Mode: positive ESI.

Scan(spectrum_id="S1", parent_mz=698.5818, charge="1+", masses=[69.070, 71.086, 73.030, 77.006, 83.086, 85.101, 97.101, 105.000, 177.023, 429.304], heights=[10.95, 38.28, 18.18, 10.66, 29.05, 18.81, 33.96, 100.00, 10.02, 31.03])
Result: Ranked ion formulas (unconfirmed): C41H80NO5S+ (85% of fragment height). Fragments with one fitting formula: 97.101 C7H13+, 85.101 C6H13+, 83.086 C6H11+, 71.086 C5H11+, 69.070 C5H9+. Eluted at 12.8 min.

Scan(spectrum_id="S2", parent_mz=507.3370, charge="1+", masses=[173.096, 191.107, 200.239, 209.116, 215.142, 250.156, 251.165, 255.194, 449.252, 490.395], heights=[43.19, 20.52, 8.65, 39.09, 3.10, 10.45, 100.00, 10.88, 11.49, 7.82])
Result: Ranked ion formulas (unconfirmed): C29H47O7+ (87% of fragment height). Eluted at 13.4 min.

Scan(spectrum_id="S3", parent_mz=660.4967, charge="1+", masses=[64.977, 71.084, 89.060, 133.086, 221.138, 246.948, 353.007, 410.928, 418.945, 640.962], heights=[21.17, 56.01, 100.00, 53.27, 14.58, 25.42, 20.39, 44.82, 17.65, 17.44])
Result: Best ion formula, uncertain: C32H70NO12+. Eluted at 13.7 min.

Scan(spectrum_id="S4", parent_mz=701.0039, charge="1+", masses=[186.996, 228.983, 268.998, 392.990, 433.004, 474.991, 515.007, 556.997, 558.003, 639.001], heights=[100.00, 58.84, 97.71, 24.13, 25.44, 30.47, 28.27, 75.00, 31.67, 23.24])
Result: Not annotated. Eluted at 13.9 min.

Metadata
Mass spectrometer: 6560 Q-TOF LC/MS
Study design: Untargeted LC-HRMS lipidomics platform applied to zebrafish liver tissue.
Run type: pooled QC
Project: Lipidomics of zebrafish liver tissues
